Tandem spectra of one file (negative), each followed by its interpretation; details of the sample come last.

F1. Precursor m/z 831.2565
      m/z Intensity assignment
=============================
  59.0137       208 C2H3O2-
  71.0136       215 C3H3O2-
  73.0293       131 C3H5O2-
  85.0293        89 C4H5O2-
  89.0244       170 C3H5O3-
 101.0244       201 C4H5O3-
 113.0244       155 C5H5O3-
 161.0460       123 C6H9O5-
 162.0320       278 C9H6O3-•
 177.0555       486 C10H9O3-
 179.0709       256 C10H11O3-
 221.0667        86 C8H13O7-
 225.0767       222 C11H13O5-
 787.2664       999 C35H47O20- (loss of CO2)
Annotation: Ion formula probably C36H47O22-. Collision energy 27.5.

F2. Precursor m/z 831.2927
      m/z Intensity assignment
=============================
  59.0138       274 C2H3O2-
  71.0138       130 C3H3O2-
 101.0241        63 C4H5O3-
 113.0244        56 C5H5O3-
 179.0558        52 C6H11O6-
 202.0504       109
 211.0975       414 C11H15O4-
 238.0842       145 C12H14O5-•
 262.0721       134
 340.1164       157 C16H20O8-•
 355.1384       375
 373.1501       377 C17H25O9-
 583.2359        53
 625.2505       999 C30H41O14-
Annotation: Ion formula probably C37H51O21-. Collision energy 27.5.

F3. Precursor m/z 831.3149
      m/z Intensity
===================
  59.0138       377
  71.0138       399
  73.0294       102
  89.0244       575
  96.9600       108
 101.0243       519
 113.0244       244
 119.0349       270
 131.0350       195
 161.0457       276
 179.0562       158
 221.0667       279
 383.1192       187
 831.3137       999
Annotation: Fragments with one fitting formula: 113.0244 C5H5O3-, 101.0243 C4H5O3-, 89.0244 C3H5O3-, 73.0294 C3H5O2-, 71.0138 C3H3O2-, 59.0138 C2H3O2-. Formula: undetermined. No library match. Collision energy 27.5.

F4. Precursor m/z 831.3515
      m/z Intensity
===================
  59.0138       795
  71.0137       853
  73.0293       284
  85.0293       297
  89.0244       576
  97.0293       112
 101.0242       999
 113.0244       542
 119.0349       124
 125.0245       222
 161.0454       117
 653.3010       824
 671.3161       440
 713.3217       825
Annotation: Fragments with one fitting formula: 125.0245 C6H5O3-, 113.0244 C5H5O3-, 101.0242 C4H5O3-, 97.0293 C5H5O2-, 89.0244 C3H5O3-, 85.0293 C4H5O2-, 73.0293 C3H5O2-, 71.0137 C3H3O2-, 59.0138 C2H3O2-. Formula: undetermined. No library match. Collision energy 27.5.

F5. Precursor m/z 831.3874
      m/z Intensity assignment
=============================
  59.0139       139 C2H3O2-
  71.0137       195 C3H3O2-
  73.0294        34 C3H5O2-
  85.0293        63 C4H5O2-
  89.0244       165 C3H5O3-
 101.0241       208 C4H5O3-
 113.0246       127 C5H5O3-
 119.0345        39 C4H7O4-
 125.0241        27 C6H5O3-
 161.0455        28 C6H9O5-
 221.0676        33 C8H13O7-
 345.2285        91 C18H33O6-
 507.2801       227
 831.3878       999 C36H63O21- (precursor)
Annotation: Ion formula probably C36H63O21-. Collision energy 27.5.

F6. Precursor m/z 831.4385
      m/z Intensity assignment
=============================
  59.0138       462 C2H3O2-
  71.0137       326 C3H3O2-
  73.0294       113 C3H5O2-
  83.0137        27 C4H3O2-
  85.0294       200 C4H5O2-
  89.0243       397 C3H5O3-
 101.0242       434 C4H5O3-
 113.0242       224 C5H5O3-
 119.0347       174 C4H7O4-
 131.0343        34 C5H7O4-
 143.0346        34 C6H7O4-
 161.0453        95 C6H9O5-
 221.0665        91 C8H13O7-
 831.4379       999 C41H67O17- (precursor)
Annotation: Ion formula probably C41H67O17-. Collision energy 27.5.

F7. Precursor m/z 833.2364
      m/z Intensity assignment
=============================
 135.0450       213 C8H7O2-
 161.0242       849 C9H5O3-
 179.0349       920 C9H7O4-
 179.0552        46
 341.0876       608 C15H17O9-
 503.1409       999 C21H27O14-
Annotation: Ion formula probably C35H45O23-. Collision energy 27.5.

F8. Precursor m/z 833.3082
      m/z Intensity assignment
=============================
  59.0137        69 C2H3O2-
  71.0137       116 C3H3O2-
  75.0086       166 C2H3O3-
  85.0294       144 C4H5O2-
  87.0084        59 C3H3O3-
  99.0085        67 C4H3O3-
 101.0243        60 C4H5O3-
 107.0502        61  C7H7O-
 113.0243       250 C5H5O3-
 149.0606       154 C9H9O2-
 177.0556       191 C10H9O3-
 179.0349       389 C9H7O4-
 239.0561       674 C11H11O6-
 593.2454       999 C26H41O15-
Annotation: Ion formula probably C37H53O21-. Collision energy 27.5.

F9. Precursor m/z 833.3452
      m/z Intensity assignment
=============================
  59.0138       148 C2H3O2-
  71.0137       227 C3H3O2-
  73.0293        31 C3H5O2-
  87.0086        33 C3H3O3-
  89.0243       192 C3H5O3-
 101.0244       226 C4H5O3-
 113.0238       115 C5H5O3-
 119.0348        50 C4H7O4-
 131.0348        47 C5H7O4-
 161.0451        54 C6H9O5-
 184.9378        30
 221.0669       112 C8H13O7-
 509.2385        60 C26H37O10-
 833.3447       999 C38H57O20- (precursor)
Annotation: Ion formula probably C38H57O20-. Collision energy 27.5.

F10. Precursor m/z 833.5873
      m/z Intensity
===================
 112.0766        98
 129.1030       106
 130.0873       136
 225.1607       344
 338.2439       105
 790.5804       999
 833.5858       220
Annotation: Precursor loses HNCO to 790.5804. Fragments with one fitting formula: 130.0873 C6H12NO2-, 112.0766 C6H10NO-. Formula: undetermined. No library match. Collision energy 27.5.

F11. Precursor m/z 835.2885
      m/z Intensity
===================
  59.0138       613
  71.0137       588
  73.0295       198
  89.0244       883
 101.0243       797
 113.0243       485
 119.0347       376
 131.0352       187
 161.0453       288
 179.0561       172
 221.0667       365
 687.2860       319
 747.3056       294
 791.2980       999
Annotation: Precursor loses CO2 to 791.2980. Fragments with one fitting formula: 131.0352 C5H7O4-, 113.0243 C5H5O3-, 101.0243 C4H5O3-, 89.0244 C3H5O3-, 73.0295 C3H5O2-, 71.0137 C3H3O2-, 59.0138 C2H3O2-. Formula: undetermined. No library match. Collision energy 27.5.

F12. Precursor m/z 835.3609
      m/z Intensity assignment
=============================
  59.0137       402 C2H3O2-
  71.0137       490 C3H3O2-
  73.0293       198 C3H5O2-
  85.0294       124 C4H5O2-
  89.0243       508 C3H5O3-
 101.0243       651 C4H5O3-
 113.0243       296 C5H5O3-
 119.0349       233 C4H7O4-
 161.0454       251 C6H9O5-
 179.0559       124 C6H11O6-
 221.0664       143 C8H13O7-
 263.1287       288 C15H19O4-
 791.2891       309
 835.3613       999 C38H59O20- (precursor)
Annotation: Ion formula probably C38H59O20-. Collision energy 27.5.

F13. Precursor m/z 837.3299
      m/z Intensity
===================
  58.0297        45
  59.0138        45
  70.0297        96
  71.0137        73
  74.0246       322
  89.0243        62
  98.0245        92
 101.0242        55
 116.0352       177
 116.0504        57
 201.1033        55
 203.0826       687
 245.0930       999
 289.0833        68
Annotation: Fragments with one fitting formula: 116.0504 C8H6N-, 116.0352 C4H6NO3-, 101.0242 C4H5O3-, 98.0245 C4H4NO2-, 89.0243 C3H5O3-, 74.0246 C2H4NO2-, 71.0137 C3H3O2-, 70.0297 C3H4NO-. Formula: undetermined. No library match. Collision energy 27.5.

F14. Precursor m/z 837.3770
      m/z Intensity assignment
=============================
  59.0138       355 C2H3O2-
  71.0137       365 C3H3O2-
  85.0294       105 C4H5O2-
  89.0243       410 C3H5O3-
  96.9599       162
 101.0243       472 C4H5O3-
 113.0242       218 C5H5O3-
 119.0349       165 C4H7O4-
 125.0245        98 C6H5O3-
 161.0452       135 C6H9O5-
 179.0560        55 C6H11O6-
 221.0661        99
 321.2082       191 C19H29O4-
 837.3768       999 C38H61O20- (precursor)
Annotation: Ion C38H61O20-, likely [M-H]- of C38H62O20; structure open. Collision energy 27.5.

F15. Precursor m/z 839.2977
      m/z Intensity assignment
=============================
  59.0138       999 C2H3O2-
  71.0138       150 C3H3O2-
  73.0294        66 C3H5O2-
  85.0294        76 C4H5O2-
 101.0244       159 C4H5O3-
 113.0241       108 C5H5O3-
 161.0455        65 C6H9O5-
 255.0660       173 C15H11O4-
 267.0682       104
 305.1603        65 C14H25O7-
 347.1712       577 C16H27O8-
Annotation: Ion formula probably C39H51O20-. Collision energy 27.5.

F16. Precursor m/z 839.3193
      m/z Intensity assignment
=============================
  59.0138       566 C2H3O2-
  71.0138       641 C3H3O2-
  73.0293       106 C3H5O2-
  89.0244       973 C3H5O3-
 101.0243       999 C4H5O3-
 113.0242       487 C5H5O3-
 119.0349       413 C4H7O4-
 125.0239        92 C6H5O3-
 161.0461       508 C6H9O5-
 179.0558       381 C6H11O6-
 221.0670       509 C8H13O7-
 341.1091       820 C12H21O11-
 383.1180       395
 795.3264       385
Annotation: Ion formula probably C36H55O22-. Collision energy 27.5.

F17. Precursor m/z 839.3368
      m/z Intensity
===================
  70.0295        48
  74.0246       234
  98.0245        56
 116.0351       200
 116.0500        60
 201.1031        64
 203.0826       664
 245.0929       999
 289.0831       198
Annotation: Fragments with one fitting formula: 116.0351 C4H6NO3-, 98.0245 C4H4NO2-, 74.0246 C2H4NO2-. Formula: undetermined. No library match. Collision energy 27.5.

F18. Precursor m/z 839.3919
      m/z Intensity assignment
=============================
  59.0137       115 C2H3O2-
  71.0136        77 C3H3O2-
  73.0295        28 C3H5O2-
  89.0243       109 C3H5O3-
 101.0242        99 C4H5O3-
 113.0241        35 C5H5O3-
 143.0346        22 C6H7O4-
 161.0450        27 C6H9O5-
 221.0668        44 C8H13O7-
 335.2232        25 C20H31O4-
 353.2322        44
 492.2547        21
 515.2850       229
 839.3912       999 C38H63O20- (precursor)
Annotation: Ion formula probably C38H63O20-. Collision energy 27.5.
Ranked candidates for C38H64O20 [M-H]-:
  CC(C)=CCCC(C)=CCCC(C)=CCOC1OC(CO)C(OC2OC(CO)C(O)C(OC3OCC(O)C(O)C3O)C2OC2OC(CO)C(O)C(O)C2O)C(O)C1O 0.29
  something else 0.71

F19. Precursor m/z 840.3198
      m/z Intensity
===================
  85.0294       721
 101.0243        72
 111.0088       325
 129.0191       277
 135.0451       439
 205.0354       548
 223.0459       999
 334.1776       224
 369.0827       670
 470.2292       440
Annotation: Fragments with one fitting formula: 111.0088 C5H3O3-, 101.0243 C4H5O3-, 85.0294 C4H5O2-. Formula: undetermined. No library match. Collision energy 27.5.

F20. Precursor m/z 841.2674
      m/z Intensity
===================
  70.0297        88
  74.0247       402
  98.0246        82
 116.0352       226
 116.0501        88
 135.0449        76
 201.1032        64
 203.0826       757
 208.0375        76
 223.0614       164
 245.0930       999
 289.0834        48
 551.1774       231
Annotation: Fragments with one fitting formula: 116.0352 C4H6NO3-, 98.0246 C4H4NO2-, 74.0247 C2H4NO2-, 70.0297 C3H4NO-. Formula: undetermined. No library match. Collision energy 27.5.

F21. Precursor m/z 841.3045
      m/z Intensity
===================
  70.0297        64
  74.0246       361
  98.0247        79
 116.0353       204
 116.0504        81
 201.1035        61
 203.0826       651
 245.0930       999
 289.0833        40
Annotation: Fragments with one fitting formula: 116.0504 C8H6N-, 116.0353 C4H6NO3-, 98.0247 C4H4NO2-, 74.0246 C2H4NO2-, 70.0297 C3H4NO-. Formula: undetermined. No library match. Collision energy 27.5.

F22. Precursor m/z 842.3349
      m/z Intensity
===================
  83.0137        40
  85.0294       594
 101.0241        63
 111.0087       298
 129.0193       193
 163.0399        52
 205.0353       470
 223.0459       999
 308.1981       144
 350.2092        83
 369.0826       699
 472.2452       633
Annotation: Fragments with one fitting formula: 111.0087 C5H3O3-, 101.0241 C4H5O3-, 85.0294 C4H5O2-. Formula: undetermined. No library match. Collision energy 27.5.

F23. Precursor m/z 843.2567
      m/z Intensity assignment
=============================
 149.0244        65 C8H5O3-
 164.0479       251 C9H8O3-•
 179.0714       125 C10H11O3-
 193.0139        46 C9H5O5-
 208.0377       734 C10H8O5-•
 223.0612       999 C11H11O5-
 637.2140       395 C30H37O15-
 799.2654        46 C36H47O20- (loss of CO2)
Annotation: Ion C37H47O22-, likely [M-H]- of C37H48O22; structure open. Collision energy 27.5.

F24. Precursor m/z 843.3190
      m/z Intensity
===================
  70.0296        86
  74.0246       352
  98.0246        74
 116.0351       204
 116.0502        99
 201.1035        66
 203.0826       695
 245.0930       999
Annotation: Fragments with one fitting formula: 116.0502 C8H6N-, 116.0351 C4H6NO3-, 98.0246 C4H4NO2-, 74.0246 C2H4NO2-, 70.0296 C3H4NO-. Formula: undetermined. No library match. Collision energy 27.5.

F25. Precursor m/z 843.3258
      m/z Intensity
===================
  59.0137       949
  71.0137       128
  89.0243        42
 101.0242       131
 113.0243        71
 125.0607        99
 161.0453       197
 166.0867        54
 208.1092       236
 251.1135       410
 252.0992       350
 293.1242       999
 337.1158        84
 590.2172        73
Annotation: Fragments with one fitting formula: 125.0607 C7H9O2-, 113.0243 C5H5O3-, 101.0242 C4H5O3-, 71.0137 C3H3O2-, 59.0137 C2H3O2-. Formula: undetermined. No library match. Collision energy 27.5.

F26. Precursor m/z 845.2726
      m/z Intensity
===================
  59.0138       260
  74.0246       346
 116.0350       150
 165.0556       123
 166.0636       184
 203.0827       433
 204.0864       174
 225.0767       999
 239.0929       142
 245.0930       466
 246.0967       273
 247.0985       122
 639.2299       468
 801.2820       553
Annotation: Precursor loses CO2 to 801.2820. Fragments with one fitting formula: 116.0350 C4H6NO3-, 74.0246 C2H4NO2-, 59.0138 C2H3O2-. Formula: undetermined. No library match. Collision energy 27.5.

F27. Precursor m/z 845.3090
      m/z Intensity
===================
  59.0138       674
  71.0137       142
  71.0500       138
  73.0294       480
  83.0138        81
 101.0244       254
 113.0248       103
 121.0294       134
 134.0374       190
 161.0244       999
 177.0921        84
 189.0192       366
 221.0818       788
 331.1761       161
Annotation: Fragments with one fitting formula: 113.0248 C5H5O3-, 101.0244 C4H5O3-, 83.0138 C4H3O2-, 73.0294 C3H5O2-, 71.0500 C4H7O-, 71.0137 C3H3O2-, 59.0138 C2H3O2-. Formula: undetermined. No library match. Collision energy 27.5.

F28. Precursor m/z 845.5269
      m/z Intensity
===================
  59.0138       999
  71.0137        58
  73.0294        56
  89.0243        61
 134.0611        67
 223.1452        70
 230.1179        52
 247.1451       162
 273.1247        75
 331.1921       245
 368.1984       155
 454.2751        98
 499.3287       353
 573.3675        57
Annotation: Fragments with one fitting formula: 89.0243 C3H5O3-, 73.0294 C3H5O2-, 71.0137 C3H3O2-, 59.0138 C2H3O2-. Formula: undetermined. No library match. Collision energy 27.5.

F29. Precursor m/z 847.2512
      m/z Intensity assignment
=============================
  93.0343       196  C6H5O-
 137.0243       999 C7H5O3-
 208.0372        56
 223.0609       134 C11H11O5-
 299.0771       239 C13H15O8-
 547.1679        46 C23H31O15-
Annotation: Ion formula probably C36H47O23-. Collision energy 27.5.

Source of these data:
Source given for the study: Selaginella moellendorffii
Instrument: Q Exactive
Title: Reference metabolome of Selaginella moellendorffii, several tissues, redundant spectra removed
